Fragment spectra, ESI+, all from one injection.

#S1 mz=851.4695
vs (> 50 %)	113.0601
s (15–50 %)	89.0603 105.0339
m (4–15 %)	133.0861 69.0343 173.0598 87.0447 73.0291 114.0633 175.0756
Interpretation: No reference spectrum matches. No formula scored well. Low-mass fragments fit 89.0603 C4H9O2+, 87.0447 C4H7O2+, 73.0291 C3H5O2+. Possible markers: 89.0603 (polyethylene glycol unit). RT 1216 s.

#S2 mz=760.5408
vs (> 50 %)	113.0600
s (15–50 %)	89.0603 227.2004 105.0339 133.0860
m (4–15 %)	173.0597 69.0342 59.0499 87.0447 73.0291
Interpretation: Fragment formulas: 227.2004 C14H27O2+, 113.0600 C6H9O2+, 89.0603 C4H9O2+. Likely formula C37H74O14 ([M+NH4]+, ion C37H78NO14+). RT 1216 s.
Structure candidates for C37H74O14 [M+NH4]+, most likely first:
- CCCCCCCCCCCC(=O)OCCOCCOCCOCCOCCOCCOCCOCCOCCOCCOCCOCCOC (47%)
- not listed (53%)

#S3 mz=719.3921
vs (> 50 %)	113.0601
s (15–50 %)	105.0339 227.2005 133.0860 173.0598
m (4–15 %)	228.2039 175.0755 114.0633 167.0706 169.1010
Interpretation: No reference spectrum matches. Ranked ion formulas (unconfirmed): C46H55O7+ 0.10. RT 1217 s.

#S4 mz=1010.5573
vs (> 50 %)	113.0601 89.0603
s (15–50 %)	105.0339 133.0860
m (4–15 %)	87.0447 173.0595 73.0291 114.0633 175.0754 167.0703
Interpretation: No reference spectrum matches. No formula scored well. Low-mass fragments fit 89.0603 C4H9O2+, 87.0447 C4H7O2+, 73.0291 C3H5O2+. Possible markers: 89.0603 (polyethylene glycol unit). RT 1217 s.

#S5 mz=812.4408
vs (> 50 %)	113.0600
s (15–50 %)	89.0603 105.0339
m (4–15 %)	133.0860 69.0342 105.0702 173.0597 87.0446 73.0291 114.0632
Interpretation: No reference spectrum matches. No formula scored well. Low-mass fragments fit 89.0603 C4H9O2+, 87.0446 C4H7O2+, 73.0291 C3H5O2+. Possible markers: 89.0603 (polyethylene glycol unit). RT 1217 s.

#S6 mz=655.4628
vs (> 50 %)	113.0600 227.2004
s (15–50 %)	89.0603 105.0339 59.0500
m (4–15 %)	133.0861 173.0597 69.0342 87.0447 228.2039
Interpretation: Ion formula probably C33H67O12+. This ion alone may not settle the call. RT 1218 s.

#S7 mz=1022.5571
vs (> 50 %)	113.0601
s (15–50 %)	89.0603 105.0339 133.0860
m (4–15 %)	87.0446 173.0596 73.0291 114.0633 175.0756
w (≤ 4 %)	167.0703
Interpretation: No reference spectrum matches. No formula scored well. Low-mass fragments fit 89.0603 C4H9O2+, 87.0446 C4H7O2+, 73.0291 C3H5O2+. Possible markers: 89.0603 (polyethylene glycol unit). RT 1218 s.

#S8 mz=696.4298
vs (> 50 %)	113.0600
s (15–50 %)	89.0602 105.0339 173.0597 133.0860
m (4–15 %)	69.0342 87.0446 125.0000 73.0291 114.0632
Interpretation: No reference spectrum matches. No formula scored well. Low-mass fragments fit 89.0602 C4H9O2+, 87.0446 C4H7O2+, 73.0291 C3H5O2+. Possible markers: 89.0602 (polyethylene glycol unit). RT 1218 s.

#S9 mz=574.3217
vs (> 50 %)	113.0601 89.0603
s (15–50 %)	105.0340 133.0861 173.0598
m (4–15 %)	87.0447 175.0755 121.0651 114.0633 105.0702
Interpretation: Ion formula probably C28H48NO11+. This spectrum alone may not be enough to confirm it. RT 1219 s.

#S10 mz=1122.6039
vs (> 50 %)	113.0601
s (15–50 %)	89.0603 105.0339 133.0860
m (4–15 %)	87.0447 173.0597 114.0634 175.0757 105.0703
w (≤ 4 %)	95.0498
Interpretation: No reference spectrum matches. No formula scored well. Low-mass fragments fit 89.0603 C4H9O2+, 87.0447 C4H7O2+. Possible markers: 89.0603 (polyethylene glycol unit). RT 1219 s.

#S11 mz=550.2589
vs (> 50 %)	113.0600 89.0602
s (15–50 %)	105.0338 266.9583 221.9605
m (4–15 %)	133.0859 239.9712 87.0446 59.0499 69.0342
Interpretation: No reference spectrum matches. No formula scored well. Low-mass fragments fit 89.0602 C4H9O2+, 87.0446 C4H7O2+, 59.0499 C3H7O+. Possible markers: 89.0602 (polyethylene glycol unit). RT 1219 s.

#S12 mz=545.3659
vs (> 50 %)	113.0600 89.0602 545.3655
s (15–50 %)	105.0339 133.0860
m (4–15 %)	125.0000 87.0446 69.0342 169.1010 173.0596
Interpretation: Ion formula probably C27H54NaO9+. This spectrum alone may not be enough to confirm it. RT 1220 s.
Structure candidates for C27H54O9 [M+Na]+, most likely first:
- CCCCCCCCCCCCCOCCOCCOCCOCCOCCOCCOCC(=O)O (37%)
- not listed (63%)

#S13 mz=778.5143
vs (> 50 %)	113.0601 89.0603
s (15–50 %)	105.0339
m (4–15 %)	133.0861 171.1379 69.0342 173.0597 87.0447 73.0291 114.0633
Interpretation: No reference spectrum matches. No formula scored well. Low-mass fragments fit 89.0603 C4H9O2+, 87.0447 C4H7O2+, 73.0291 C3H5O2+. Possible markers: 89.0603 (polyethylene glycol unit). RT 1220 s.

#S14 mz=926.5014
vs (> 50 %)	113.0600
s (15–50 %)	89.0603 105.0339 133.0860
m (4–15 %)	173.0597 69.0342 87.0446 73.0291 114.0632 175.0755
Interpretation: Peaks explained: 113.0600 C6H9O2+, 105.0339 C7H5O+, 89.0603 C4H9O2+, 87.0446 C4H7O2+, 73.0291 C3H5O2+, 69.0342 C4H5O+. Ion formula probably C47H76NO17+. RT 1221 s.

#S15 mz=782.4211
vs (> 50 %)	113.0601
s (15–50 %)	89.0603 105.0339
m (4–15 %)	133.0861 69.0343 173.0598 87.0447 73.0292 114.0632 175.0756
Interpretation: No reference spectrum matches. No formula scored well. Low-mass fragments fit 89.0603 C4H9O2+, 87.0447 C4H7O2+, 73.0292 C3H5O2+. Possible markers: 89.0603 (polyethylene glycol unit). RT 1221 s.

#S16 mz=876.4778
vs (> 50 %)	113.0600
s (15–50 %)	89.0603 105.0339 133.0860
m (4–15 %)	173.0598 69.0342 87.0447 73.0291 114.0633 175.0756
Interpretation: Ion formula probably C46H70NO15+. This ion alone may not settle the call. RT 1222 s.

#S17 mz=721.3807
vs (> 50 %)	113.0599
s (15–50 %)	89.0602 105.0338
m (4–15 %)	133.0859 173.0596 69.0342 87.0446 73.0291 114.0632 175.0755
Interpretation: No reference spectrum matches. Ranked ion formulas (unconfirmed): C38H57O13+ 0.29. Low-mass fragments fit 89.0602 C4H9O2+, 87.0446 C4H7O2+, 73.0291 C3H5O2+. Possible markers: 89.0602 (polyethylene glycol unit). RT 1223 s.

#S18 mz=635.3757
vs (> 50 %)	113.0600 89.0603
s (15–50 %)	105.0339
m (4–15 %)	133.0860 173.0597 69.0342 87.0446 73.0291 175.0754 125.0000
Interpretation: Ion formula probably C35H51N6O3S+. This spectrum alone may not be enough to confirm it. RT 1223 s.
Structure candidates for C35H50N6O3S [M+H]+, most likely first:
- CC(C)c1nc(CN(C)C(=O)NC(CCN2CCOCC2)C(=O)NC(CCC(N)Cc2ccccc2)Cc2ccccc2)cs1 (47%)
- not listed (53%)

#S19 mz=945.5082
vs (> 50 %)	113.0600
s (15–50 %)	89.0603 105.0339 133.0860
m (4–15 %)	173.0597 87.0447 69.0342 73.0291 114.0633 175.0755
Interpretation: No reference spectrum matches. No formula scored well. Low-mass fragments fit 89.0603 C4H9O2+, 87.0447 C4H7O2+, 73.0291 C3H5O2+. Possible markers: 89.0603 (polyethylene glycol unit). RT 1223 s.

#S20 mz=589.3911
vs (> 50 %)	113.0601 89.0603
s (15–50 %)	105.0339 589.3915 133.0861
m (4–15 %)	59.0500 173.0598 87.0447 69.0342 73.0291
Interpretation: Tentatively CCCCCCCCCCCC(=O)OCCOCCOCCOCCOCCOCCOCCOCCOC or a related isomer (C29H58O10, [M+Na]+). This ion alone may not settle the call. RT 1224 s.

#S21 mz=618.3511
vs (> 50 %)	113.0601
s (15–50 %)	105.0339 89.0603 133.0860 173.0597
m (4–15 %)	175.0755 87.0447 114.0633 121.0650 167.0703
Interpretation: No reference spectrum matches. Ranked ion formulas (unconfirmed): C30H52NO12+ 0.13. Low-mass fragments fit 89.0603 C4H9O2+, 87.0447 C4H7O2+. Possible markers: 89.0603 (polyethylene glycol unit). RT 1224 s.

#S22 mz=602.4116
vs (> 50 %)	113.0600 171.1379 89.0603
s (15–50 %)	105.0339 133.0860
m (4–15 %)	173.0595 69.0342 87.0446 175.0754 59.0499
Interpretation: Fragments: 171.1379 C10H19O2+, 113.0600 C6H9O2+, 105.0339 C7H5O+, 89.0603 C4H9O2+, 87.0446 C4H7O2+, 69.0342 C4H5O+. Likely formula C28H56O12 ([M+NH4]+, ion C28H60NO12+). RT 1224 s.
Structure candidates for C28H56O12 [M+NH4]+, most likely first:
- CCCCCCCC(=O)OCCOCCOCCOCCOCCOCCOCCOCCOCCOCCO (45%)
- CCCCC(CC)C(=O)OCCOCCOCCOCCOCCOCCOCCOCCOCCOCCO (22%)
- not listed (33%)

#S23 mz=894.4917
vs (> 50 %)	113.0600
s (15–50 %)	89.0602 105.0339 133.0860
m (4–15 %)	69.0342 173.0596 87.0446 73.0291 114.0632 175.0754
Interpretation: Peaks explained: 113.0600 C6H9O2+, 105.0339 C7H5O+, 89.0602 C4H9O2+, 69.0342 C4H5O+. Ion formula probably C46H72NO16+. RT 1225 s.

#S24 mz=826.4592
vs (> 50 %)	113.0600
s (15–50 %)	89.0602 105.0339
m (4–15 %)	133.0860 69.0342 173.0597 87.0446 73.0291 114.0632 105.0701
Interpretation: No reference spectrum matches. No formula scored well. Low-mass fragments fit 89.0602 C4H9O2+, 87.0446 C4H7O2+, 73.0291 C3H5O2+. Possible markers: 89.0602 (polyethylene glycol unit). RT 1226 s.

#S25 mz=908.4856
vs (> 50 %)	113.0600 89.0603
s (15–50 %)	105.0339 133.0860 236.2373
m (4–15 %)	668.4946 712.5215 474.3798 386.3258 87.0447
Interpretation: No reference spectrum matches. No formula scored well. Low-mass fragments fit 89.0603 C4H9O2+, 87.0447 C4H7O2+. Possible markers: 89.0603 (polyethylene glycol unit). RT 1226 s.

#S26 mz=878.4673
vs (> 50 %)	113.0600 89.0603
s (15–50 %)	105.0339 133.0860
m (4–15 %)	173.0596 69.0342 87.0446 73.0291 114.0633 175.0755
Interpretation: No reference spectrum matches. No formula scored well. Low-mass fragments fit 89.0603 C4H9O2+, 87.0446 C4H7O2+, 73.0291 C3H5O2+. Possible markers: 89.0603 (polyethylene glycol unit). RT 1226 s.

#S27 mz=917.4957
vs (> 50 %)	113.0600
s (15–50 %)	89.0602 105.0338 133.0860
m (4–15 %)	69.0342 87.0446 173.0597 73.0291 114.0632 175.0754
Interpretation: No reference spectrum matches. No formula scored well. Low-mass fragments fit 89.0602 C4H9O2+, 87.0446 C4H7O2+, 73.0291 C3H5O2+. Possible markers: 89.0602 (polyethylene glycol unit). RT 1227 s.

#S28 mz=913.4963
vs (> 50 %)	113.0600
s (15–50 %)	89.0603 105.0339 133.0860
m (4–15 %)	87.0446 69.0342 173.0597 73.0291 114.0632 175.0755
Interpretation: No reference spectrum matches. No formula scored well. Low-mass fragments fit 89.0603 C4H9O2+, 87.0446 C4H7O2+, 73.0291 C3H5O2+. Possible markers: 89.0603 (polyethylene glycol unit). RT 1228 s.

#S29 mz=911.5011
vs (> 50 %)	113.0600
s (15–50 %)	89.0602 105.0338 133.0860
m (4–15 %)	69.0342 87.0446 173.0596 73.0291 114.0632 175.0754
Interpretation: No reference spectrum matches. No formula scored well. Low-mass fragments fit 89.0602 C4H9O2+, 87.0446 C4H7O2+, 73.0291 C3H5O2+. Possible markers: 89.0602 (polyethylene glycol unit). RT 1229 s.

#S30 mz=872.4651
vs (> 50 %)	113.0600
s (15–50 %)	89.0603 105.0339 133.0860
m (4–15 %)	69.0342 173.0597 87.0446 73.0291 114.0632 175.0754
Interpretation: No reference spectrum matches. No formula scored well. Low-mass fragments fit 89.0603 C4H9O2+, 87.0446 C4H7O2+, 73.0291 C3H5O2+. Possible markers: 89.0603 (polyethylene glycol unit). RT 1229 s.

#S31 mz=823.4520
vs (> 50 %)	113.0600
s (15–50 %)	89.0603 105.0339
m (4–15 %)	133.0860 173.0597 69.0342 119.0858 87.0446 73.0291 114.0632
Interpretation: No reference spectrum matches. No formula scored well. Low-mass fragments fit 89.0603 C4H9O2+, 87.0446 C4H7O2+, 73.0291 C3H5O2+. Possible markers: 89.0603 (polyethylene glycol unit). RT 1229 s.

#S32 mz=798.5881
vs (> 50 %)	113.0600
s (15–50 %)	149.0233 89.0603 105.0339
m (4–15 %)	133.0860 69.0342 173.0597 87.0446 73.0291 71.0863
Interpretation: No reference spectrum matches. No formula scored well. Low-mass fragments fit 89.0603 C4H9O2+, 87.0446 C4H7O2+, 73.0291 C3H5O2+, 71.0863 C5H11+. Possible markers: 89.0603 (polyethylene glycol unit). RT 1229 s.

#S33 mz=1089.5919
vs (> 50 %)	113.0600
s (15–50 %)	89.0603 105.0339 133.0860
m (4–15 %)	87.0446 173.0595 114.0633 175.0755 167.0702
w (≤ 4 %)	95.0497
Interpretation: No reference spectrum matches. No formula scored well. Low-mass fragments fit 89.0603 C4H9O2+, 87.0446 C4H7O2+. Possible markers: 89.0603 (polyethylene glycol unit). RT 1230 s.

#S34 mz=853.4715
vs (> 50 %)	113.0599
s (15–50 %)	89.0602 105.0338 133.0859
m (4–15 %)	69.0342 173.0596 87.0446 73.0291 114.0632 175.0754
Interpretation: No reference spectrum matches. No formula scored well. Low-mass fragments fit 89.0602 C4H9O2+, 87.0446 C4H7O2+, 73.0291 C3H5O2+. Possible markers: 89.0602 (polyethylene glycol unit). RT 1230 s.

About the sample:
Sample origin: Theonella swinhoei
Acquired on: Q Exactive
Sample: strain: yellow chemotype
Project: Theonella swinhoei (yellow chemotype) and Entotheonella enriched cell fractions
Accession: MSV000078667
